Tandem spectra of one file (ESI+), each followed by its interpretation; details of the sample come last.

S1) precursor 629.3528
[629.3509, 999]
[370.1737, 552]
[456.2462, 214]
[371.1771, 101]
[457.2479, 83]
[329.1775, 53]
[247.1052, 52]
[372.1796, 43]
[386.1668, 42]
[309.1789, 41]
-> Best ion formula, uncertain: C31H50N4NaO8+. Estimated probability 0.51. Observed at 4.0 min.
Assigned peaks: 386.1668: C18H25N3NaO5+; 629.3509: C31H50N4NaO8+ (precursor)

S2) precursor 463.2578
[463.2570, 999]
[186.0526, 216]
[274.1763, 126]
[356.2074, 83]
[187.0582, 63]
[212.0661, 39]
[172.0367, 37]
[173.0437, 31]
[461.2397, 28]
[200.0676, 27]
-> Best ion formula, uncertain: C26H36N2NaO4+. Estimated probability 0.78. Observed at 4.0 min.
Assigned peaks: 172.0367: C8H7NNaO2+; 173.0437: C8H8NNaO2+•; 186.0526: C9H9NNaO2+; 200.0676: C10H11NNaO2+; 274.1763: C15H25NNaO2+; 463.2570: C26H36N2NaO4+ (precursor)

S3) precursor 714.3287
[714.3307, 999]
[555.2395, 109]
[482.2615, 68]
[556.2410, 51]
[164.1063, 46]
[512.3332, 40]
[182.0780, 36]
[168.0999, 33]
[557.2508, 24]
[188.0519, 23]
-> Likely formula C37H49N5O6S ([M+Na]+, ion C37H49N5NaO6S+). Estimated probability 0.74. Observed at 4.1 min.
Assigned peaks: 164.1063: C10H14NO+; 168.0999: C7H15NNaO2+; 714.3307: C37H49N5NaO6S+ (precursor)

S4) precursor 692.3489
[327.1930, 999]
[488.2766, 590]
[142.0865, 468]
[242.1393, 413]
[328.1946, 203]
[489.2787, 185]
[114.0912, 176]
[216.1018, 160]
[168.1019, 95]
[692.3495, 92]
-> Likely formula C37H49N5O6S ([M+H]+, ion C37H50N5O6S+). This ion alone may not settle the call. Estimated probability 0.72. Observed at 4.1 min.
Assigned peaks: 114.0912: C6H12NO+; 142.0865: C7H12NO2+; 168.1019: C9H14NO2+; 216.1018: C13H14NO2+; 692.3495: C37H50N5O6S+ (precursor)

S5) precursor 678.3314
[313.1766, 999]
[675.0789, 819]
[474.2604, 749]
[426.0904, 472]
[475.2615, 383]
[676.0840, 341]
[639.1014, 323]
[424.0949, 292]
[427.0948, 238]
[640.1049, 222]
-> Not annotated. Observed at 4.1 min.

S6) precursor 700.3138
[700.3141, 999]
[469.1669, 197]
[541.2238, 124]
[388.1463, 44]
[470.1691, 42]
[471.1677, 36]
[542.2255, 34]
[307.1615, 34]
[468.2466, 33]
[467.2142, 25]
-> Likely formula C36H47N5O6S ([M+Na]+, ion C36H47N5NaO6S+). Estimated probability 0.73. Observed at 4.4 min.

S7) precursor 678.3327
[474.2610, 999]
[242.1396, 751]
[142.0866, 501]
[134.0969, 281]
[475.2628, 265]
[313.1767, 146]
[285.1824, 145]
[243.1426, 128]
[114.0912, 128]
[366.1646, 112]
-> Likely formula C36H47N5O6S ([M+H]+, ion C36H48N5O6S+). Estimated probability 0.85. Observed at 4.4 min.
Assigned peaks: 114.0912: C6H12NO+; 134.0969: C9H12N+; 142.0866: C7H12NO2+; 285.1824: C14H25N2O4+; 313.1767: C15H25N2O5+

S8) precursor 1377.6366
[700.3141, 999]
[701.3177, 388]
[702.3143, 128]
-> Best ion formula, uncertain: C72H94N10NaO12S2+. This ion alone may not settle the call. Some main peaks are unassigned, so the spectrum may be mixed. Observed at 4.4 min.

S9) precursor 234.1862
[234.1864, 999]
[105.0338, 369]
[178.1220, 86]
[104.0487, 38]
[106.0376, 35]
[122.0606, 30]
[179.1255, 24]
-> [M+H]+ of C15H23NO; best candidate, uncertain: N,N-dibutylbenzamide, CCCCN(CCCC)C(=O)c1ccccc1. Likely class: Benzene and substituted derivatives. Estimated probability 0.51. Observed at 4.5 min.
Structure candidates for C15H23NO [M+H]+, most likely first: N,N-dibutylbenzamide, CCCCN(CCCC)C(=O)c1ccccc1 (0.51); none of these (0.49)
Assigned peaks: 104.0487: C7H6N+; 105.0338: C7H5O+; 122.0606: C7H8NO+; 178.1220: C11H16NO+ (loss of C4H8); 234.1864: C15H24NO+ (precursor)

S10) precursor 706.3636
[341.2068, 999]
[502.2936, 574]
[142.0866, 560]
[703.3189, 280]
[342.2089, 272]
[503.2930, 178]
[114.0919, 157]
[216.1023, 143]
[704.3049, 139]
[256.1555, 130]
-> Best ion formula, uncertain: C41H48N5O6+. This ion alone may not settle the call. Estimated probability 0.53. Observed at 4.5 min.
Assigned peaks: 114.0919: C6H12NO+; 142.0866: C7H12NO2+; 216.1023: C13H14NO2+; 341.2068: C17H29N2O5+

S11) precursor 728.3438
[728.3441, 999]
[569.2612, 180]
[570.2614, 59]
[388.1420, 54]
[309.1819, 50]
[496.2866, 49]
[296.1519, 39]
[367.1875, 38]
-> Best ion formula, uncertain: C41H47N5NaO6+. Estimated probability 0.52. Observed at 4.5 min.

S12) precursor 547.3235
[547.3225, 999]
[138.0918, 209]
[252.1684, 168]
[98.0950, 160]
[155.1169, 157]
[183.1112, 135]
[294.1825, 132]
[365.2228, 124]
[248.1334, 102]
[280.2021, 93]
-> Likely formula C27H42N6O6 ([M+H]+, ion C27H43N6O6+). Likely class: Carboxylic acids and derivatives. Estimated probability 0.89. Observed at 4.6 min.
Structure candidates for C27H42N6O6 [M+H]+, most likely first: Westiellamide, CC(C)C1NC(=O)C2N=C(OC2C)C(C(C)C)NC(=O)C2N=C(OC2C)C(C(C)C)NC(=O)C2N=C1OC2C (0.31); none of these (0.69)
Assigned peaks: 138.0918: C8H12NO+; 155.1169: C8H15N2O+; 183.1112: C7H13N5O+•; 280.2021: C15H26N3O2+; 365.2228: C23H29N2O2+; 547.3225: C27H43N6O6+ (precursor)

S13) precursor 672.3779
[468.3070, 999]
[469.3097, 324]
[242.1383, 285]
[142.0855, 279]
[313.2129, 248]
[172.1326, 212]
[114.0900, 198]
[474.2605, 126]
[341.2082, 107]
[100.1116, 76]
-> Low-mass fragments fit 100.1116 C6H14N+. Observed at 4.6 min.

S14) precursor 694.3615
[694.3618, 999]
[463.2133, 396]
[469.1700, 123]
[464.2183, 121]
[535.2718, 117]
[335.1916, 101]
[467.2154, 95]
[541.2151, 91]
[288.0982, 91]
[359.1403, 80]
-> Unknown. Observed at 4.6 min.

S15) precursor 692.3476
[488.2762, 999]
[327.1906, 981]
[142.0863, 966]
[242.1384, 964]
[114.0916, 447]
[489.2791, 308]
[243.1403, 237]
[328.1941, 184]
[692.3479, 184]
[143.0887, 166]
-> Likely formula C37H49N5O6S ([M+H]+, ion C37H50N5O6S+). This ion alone may not settle the call. Estimated probability 0.72. Observed at 4.7 min.
Assigned peaks: 114.0916: C6H12NO+; 142.0863: C7H12NO2+; 692.3479: C37H50N5O6S+ (precursor)

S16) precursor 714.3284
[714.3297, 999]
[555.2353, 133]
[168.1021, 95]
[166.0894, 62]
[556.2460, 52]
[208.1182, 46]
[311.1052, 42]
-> Likely formula C37H49N5O6S ([M+Na]+, ion C37H49N5NaO6S+). This scan alone may not settle the call. Estimated probability 0.72. Observed at 4.7 min.
Assigned peaks: 166.0894: C6H16NO2S+; 168.1021: C9H14NO2+; 714.3297: C37H49N5NaO6S+ (precursor)

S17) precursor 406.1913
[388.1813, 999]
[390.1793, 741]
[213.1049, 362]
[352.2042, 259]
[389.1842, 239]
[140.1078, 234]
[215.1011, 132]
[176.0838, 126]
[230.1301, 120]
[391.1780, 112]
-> Losses from the precursor: H2O to 388.1813. Low-mass fragments fit 140.1078 C8H14NO+. Observed at 4.8 min.

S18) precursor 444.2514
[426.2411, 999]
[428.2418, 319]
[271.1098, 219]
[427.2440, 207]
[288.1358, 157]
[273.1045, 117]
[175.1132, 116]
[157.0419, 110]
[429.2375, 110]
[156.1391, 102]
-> Losses from the precursor: H2O to 426.2411. Low-mass fragments fit 156.1391 C9H18NO+. Observed at 4.8 min.

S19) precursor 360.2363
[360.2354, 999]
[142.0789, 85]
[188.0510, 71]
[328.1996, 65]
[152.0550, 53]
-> Best ion formula, uncertain: C22H34NOS+. This scan alone may not settle the call. Observed at 4.9 min.

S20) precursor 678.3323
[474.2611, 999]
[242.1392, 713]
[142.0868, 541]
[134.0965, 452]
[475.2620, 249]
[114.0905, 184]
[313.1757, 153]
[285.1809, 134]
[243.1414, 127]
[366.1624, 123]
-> Likely formula C36H47N5O6S ([M+H]+, ion C36H48N5O6S+). Estimated probability 0.85. Observed at 4.9 min.
Assigned peaks: 114.0905: C6H12NO+; 134.0965: C9H12N+; 142.0868: C7H12NO2+; 285.1809: C14H25N2O4+; 313.1757: C15H25N2O5+

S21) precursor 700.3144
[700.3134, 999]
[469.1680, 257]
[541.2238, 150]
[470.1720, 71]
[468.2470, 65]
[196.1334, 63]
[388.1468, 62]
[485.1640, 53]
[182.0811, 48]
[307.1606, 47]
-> Likely formula C36H47N5O6S ([M+Na]+, ion C36H47N5NaO6S+). Estimated probability 0.73. Observed at 4.9 min.
Assigned peaks: 182.0811: C9H12NO3+; 196.1334: C11H18NO2+; 700.3134: C36H47N5NaO6S+ (precursor)

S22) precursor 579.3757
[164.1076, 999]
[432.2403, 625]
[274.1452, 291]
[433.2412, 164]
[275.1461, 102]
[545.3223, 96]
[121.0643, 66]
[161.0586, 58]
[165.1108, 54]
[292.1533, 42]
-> Best ion formula, uncertain: C30H51N4O7+. Estimated probability 0.51. Observed at 5.0 min.
Assigned peaks: 121.0643: C8H9O+; 164.1076: C10H14NO+; 274.1452: C16H20NO3+; 292.1533: C16H22NO4+

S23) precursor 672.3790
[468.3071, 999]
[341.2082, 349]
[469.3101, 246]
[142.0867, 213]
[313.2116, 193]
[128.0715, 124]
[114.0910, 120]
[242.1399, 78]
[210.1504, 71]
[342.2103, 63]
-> Low-mass fragments fit 142.0867 C7H12NO2+, 128.0715 C6H10NO2+. Observed at 5.1 min.

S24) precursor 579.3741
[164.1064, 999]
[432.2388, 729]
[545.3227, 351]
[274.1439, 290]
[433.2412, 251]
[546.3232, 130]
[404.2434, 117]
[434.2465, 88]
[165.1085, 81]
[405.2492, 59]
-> Best ion formula, uncertain: C30H51N4O7+. Estimated probability 0.51. Observed at 5.1 min.
Assigned peaks: 164.1064: C10H14NO+; 274.1439: C16H20NO3+; 404.2434: C23H34NO5+; 405.2492: C21H33N4O4+; 432.2388: C24H34NO6+

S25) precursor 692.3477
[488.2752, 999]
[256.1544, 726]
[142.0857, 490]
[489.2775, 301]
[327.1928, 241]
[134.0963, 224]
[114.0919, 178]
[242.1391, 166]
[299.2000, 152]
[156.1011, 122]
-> Low-mass fragments fit 134.0963 C9H12N+, 114.0919 C6H12NO+. Observed at 5.3 min.

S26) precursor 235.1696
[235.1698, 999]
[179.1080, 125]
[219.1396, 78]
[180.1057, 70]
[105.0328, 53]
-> Ion formula C15H23O2+; adduct and structure open. Observed at 5.3 min.

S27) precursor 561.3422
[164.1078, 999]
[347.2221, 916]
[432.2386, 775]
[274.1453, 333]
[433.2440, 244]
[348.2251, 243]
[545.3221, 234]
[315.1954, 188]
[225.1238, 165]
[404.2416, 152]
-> Low-mass fragments fit 164.1078 C10H14NO+. Observed at 5.4 min.

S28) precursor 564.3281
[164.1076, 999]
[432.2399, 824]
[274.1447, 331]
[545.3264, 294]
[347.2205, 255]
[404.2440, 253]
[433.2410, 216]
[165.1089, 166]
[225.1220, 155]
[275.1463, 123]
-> Low-mass fragments fit 164.1076 C10H14NO+. Observed at 5.4 min.

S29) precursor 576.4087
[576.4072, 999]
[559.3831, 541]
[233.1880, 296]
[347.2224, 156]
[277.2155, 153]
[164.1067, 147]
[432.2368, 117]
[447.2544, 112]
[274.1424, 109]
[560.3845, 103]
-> Ion formula C30H58NO9+; adduct and structure open. Likely class: Benzene and substituted derivatives. This scan alone may not settle the call. Estimated probability 0.98. Observed at 5.4 min.
Assigned peaks: 164.1067: C10H14NO+; 274.1424: C16H20NO3+; 277.2155: C18H29O2+; 432.2368: C21H36O9+•; 559.3831: C30H55O9+ (loss of NH3); 576.4072: C30H58NO9+ (precursor)

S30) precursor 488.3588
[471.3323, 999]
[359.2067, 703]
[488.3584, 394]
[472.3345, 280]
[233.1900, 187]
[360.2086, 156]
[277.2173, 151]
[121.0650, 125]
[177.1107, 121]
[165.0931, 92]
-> [M+NH4]+ of C26H46O7, probably CC(C)(C)CC(C)(C)c1ccc(OCCOCCOCCOCCOCCOCCO)cc1. Likely class: Benzene and substituted derivatives. Estimated probability 0.76. Observed at 5.5 min.
Structure candidates for C26H46O7 [M+NH4]+, most likely first: CC(C)(C)CC(C)(C)c1ccc(OCCOCCOCCOCCOCCOCCO)cc1 (0.76); none of these (0.24)
Assigned peaks: 121.0650: C8H9O+; 233.1900: C16H25O+ (piece *CCOc1ccc(C(C)(C)CC(C)(C)C)cc1); 359.2067: C18H31O7+ (piece *c1ccc(OCCOCCOCCOCCOCCOCCO)cc1); 471.3323: C26H47O7+ (loss of NH3); 488.3584: C26H50NO7+ (precursor)

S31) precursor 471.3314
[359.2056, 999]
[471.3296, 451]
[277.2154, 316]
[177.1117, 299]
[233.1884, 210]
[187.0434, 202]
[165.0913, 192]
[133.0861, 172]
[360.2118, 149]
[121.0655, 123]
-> [M+H]+ of C26H46O7; best candidate, uncertain: CC(C)(C)CC(C)(C)c1ccc(OCCOCCOCCOCCOCCOCCO)cc1. Likely class: Benzene and substituted derivatives. Estimated probability 0.59. Observed at 5.5 min.
Structure candidates for C26H46O7 [M+H]+, most likely first: CC(C)(C)CC(C)(C)c1ccc(OCCOCCOCCOCCOCCOCCO)cc1 (0.59); none of these (0.41)
Assigned peaks: 121.0655: C8H9O+; 165.0913: C10H13O2+; 233.1884: C16H25O+; 277.2154: C18H29O2+; 359.2056: C18H31O7+; 471.3296: C26H47O7+ (precursor)

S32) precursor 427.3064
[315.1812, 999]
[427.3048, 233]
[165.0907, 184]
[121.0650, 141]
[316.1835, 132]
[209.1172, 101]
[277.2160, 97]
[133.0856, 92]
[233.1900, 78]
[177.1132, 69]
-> [M+H]+ of C24H42O6, probably CC(C)(C)CC(C)(C)c1ccc(OCCOCCOCCOCCOCCO)cc1. Likely class: Benzene and substituted derivatives. Estimated probability 0.73. Observed at 5.5 min.
Structure candidates for C24H42O6 [M+H]+, most likely first: CC(C)(C)CC(C)(C)c1ccc(OCCOCCOCCOCCOCCO)cc1 (0.73); none of these (0.27)
Assigned peaks: 121.0650: C8H9O+; 165.0907: C10H13O2+; 209.1172: C12H17O3+; 233.1900: C16H25O+ (piece *CCOc1ccc(C(C)(C)CC(C)(C)C)cc1); 277.2160: C18H29O2+ (piece *CCOCCOc1ccc(C(C)(C)CC(C)(C)C)cc1); 315.1812: C16H27O6+ (piece *c1ccc(OCCOCCOCCOCCOCCO)cc1); 427.3048: C24H43O6+ (precursor)

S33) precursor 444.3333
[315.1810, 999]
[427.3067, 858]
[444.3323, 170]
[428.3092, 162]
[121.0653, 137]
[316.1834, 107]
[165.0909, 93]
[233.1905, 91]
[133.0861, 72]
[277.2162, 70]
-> [M+NH4]+ of C24H42O6, probably CC(C)(C)CC(C)(C)c1ccc(OCCOCCOCCOCCOCCO)cc1. Likely class: Benzene and substituted derivatives. Estimated probability 0.75. Observed at 5.5 min.
Structure candidates for C24H42O6 [M+NH4]+, most likely first: CC(C)(C)CC(C)(C)c1ccc(OCCOCCOCCOCCOCCO)cc1 (0.75); CCCCCC(C)(C)c1ccc(OCCOCCOCCOCCOCCO)cc1 (0.05); none of these (0.20)
Assigned peaks: 121.0653: C8H9O+; 165.0909: C10H13O2+; 233.1905: C16H25O+ (piece *CCOc1ccc(C(C)(C)CC(C)(C)C)cc1); 315.1810: C16H27O6+ (piece *c1ccc(OCCOCCOCCOCCOCCO)cc1); 427.3067: C24H43O6+ (loss of NH3); 444.3323: C24H46NO6+ (precursor)

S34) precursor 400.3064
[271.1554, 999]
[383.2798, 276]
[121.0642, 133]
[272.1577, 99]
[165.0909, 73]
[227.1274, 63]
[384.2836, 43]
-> [M+NH4]+ of C22H38O5; best candidate, uncertain: Triton X-45(n=4), CC(C)(C)CC(C)(C)c1ccc(OCCOCCOCCOCCO)cc1. Likely class: Benzene and substituted derivatives. Estimated probability 0.68. Observed at 5.6 min.
Structure candidates for C22H38O5 [M+NH4]+, most likely first: Triton X-45(n=4), CC(C)(C)CC(C)(C)c1ccc(OCCOCCOCCOCCO)cc1 (0.68); CCCCCC(C)(C)c1ccc(OCCOCCOCCOCCO)cc1 (0.03); none of these (0.29)
Assigned peaks: 121.0642: C8H9O+; 165.0909: C10H13O2+; 227.1274: C12H19O4+; 271.1554: C14H23O5+; 383.2798: C22H39O5+ (loss of NH3)

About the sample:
Source: Cyanobacteria
MS platform: maXis
Data set: Cyanobacteria Plate 32 33 34
Tags: cyanobacterial extracts
